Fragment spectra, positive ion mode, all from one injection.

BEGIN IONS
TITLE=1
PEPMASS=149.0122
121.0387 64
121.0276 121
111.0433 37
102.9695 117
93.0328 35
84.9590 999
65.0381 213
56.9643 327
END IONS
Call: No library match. No confident formula. Losses from the precursor: C2H6O to 102.9695. Retention 294 s.

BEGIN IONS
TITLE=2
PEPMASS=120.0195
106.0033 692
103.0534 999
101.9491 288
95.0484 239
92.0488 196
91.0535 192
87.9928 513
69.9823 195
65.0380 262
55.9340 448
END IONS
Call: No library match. No confident formula. Losses from the precursor: CH4O to 87.9928. Fragments with one fitting formula: 65.0380 C5H5+. Retention 294 s.

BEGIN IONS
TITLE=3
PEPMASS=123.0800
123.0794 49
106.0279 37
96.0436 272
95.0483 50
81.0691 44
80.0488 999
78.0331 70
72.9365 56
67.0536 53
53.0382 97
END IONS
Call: Tentative composition C8H11O+. Another ion of the same compound would help confirm this. Much of the strong signal is not assigned to this ion. Retention 294 s.

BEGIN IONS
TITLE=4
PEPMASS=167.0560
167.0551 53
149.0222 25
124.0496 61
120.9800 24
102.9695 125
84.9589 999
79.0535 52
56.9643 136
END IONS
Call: Tentative composition C6H7N4O2+. This scan alone may not settle the call. Much of the strong signal is not assigned to this ion. Retention 294 s.

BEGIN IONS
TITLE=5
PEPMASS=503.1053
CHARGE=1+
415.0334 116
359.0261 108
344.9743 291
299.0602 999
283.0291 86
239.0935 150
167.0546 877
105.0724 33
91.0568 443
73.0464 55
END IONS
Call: Likely siloxane background ion. Retention 295 s.

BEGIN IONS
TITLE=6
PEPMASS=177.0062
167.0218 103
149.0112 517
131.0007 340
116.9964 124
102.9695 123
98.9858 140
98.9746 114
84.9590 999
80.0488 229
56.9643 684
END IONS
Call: Probably not a sample metabolite as such: calcium adduct ion, CaC4H9O5+. Retention 295 s.

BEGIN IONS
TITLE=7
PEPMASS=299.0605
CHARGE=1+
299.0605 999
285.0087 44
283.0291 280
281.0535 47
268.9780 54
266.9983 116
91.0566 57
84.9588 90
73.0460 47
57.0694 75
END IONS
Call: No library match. No confident formula. Fragments with one fitting formula: 57.0694 C4H9+. Retention 295 s.

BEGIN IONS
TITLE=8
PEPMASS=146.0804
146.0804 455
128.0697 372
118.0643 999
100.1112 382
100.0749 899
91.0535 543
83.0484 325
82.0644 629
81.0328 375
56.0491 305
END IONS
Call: Tentative composition C6H12NO3+. Retention 295 s.

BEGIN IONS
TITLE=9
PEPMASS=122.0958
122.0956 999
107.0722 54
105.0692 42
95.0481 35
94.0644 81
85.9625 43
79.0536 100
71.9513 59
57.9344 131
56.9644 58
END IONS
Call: Likely formula C8H11N ([M+H]+, ion C8H12N+). Retention 295 s.

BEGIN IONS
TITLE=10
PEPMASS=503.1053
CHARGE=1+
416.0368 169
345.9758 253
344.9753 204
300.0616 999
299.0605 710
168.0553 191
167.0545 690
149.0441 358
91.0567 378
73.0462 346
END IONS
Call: Likely siloxane background ion. Retention 295 s.

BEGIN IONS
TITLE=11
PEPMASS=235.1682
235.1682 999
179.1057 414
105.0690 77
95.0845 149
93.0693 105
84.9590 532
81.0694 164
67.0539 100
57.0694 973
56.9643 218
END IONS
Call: Tentatively 3,5-Ditert-butyl-4-hydroxybenzaldehyde, CC(C)(C)c1cc(C=O)cc(C(C)(C)C)c1O or a related isomer (C15H22O2, [M+H]+). Retention 295 s.
Chance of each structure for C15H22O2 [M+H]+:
  3,5-Ditert-butyl-4-hydroxybenzaldehyde, CC(C)(C)c1cc(C=O)cc(C(C)(C)C)c1O 36%
  3,5-Di-tert-butylsalicylaldehyde, CC(C)(C)c1cc(C=O)c(O)c(C(C)(C)C)c1 12%
  other 52%

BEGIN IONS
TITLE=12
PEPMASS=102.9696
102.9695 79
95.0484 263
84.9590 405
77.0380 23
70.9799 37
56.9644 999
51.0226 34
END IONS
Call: Probably not a sample metabolite as such: calcium adduct ion, CaCH3O3+. Retention 296 s.

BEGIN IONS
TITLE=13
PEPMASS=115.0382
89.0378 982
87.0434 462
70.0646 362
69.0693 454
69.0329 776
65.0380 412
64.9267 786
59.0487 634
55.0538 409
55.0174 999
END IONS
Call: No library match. No confident formula. Losses from the precursor: CO to 87.0434, CH2O2 to 69.0329, C2H4O2 to 55.0174. Fragments with one fitting formula: 87.0434 C4H7O2+, 69.0329 C4H5O+, 65.0380 C5H5+, 59.0487 C3H7O+, 55.0174 C3H3O+. Retention 296 s.

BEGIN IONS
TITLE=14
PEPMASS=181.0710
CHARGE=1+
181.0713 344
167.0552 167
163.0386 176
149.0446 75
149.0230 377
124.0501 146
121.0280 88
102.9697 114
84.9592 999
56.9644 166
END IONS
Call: Tentative composition C7H9N4O2+. This scan alone may not settle the call. Much of the strong signal is not assigned to this ion. Retention 297 s.

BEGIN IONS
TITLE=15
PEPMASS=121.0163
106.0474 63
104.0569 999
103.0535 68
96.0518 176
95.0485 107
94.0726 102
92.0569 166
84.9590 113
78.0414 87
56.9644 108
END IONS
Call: Probably not a sample metabolite as such: calcium adduct ion, CaC2H9O3+. This scan alone may not settle the call. Retention 297 s.

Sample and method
Sample origin: Homo sapiens
Acquired on: Orbitrap Fusion Lumos
Preparation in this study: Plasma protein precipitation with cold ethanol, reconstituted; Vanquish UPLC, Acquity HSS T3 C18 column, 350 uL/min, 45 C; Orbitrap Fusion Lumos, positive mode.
This injection: method: C18 HSS T3, positive mode; material: plasma (NIST RM 8231 suite); group: suite 2 material B; extract: cold ethanol protein precipitation
Title: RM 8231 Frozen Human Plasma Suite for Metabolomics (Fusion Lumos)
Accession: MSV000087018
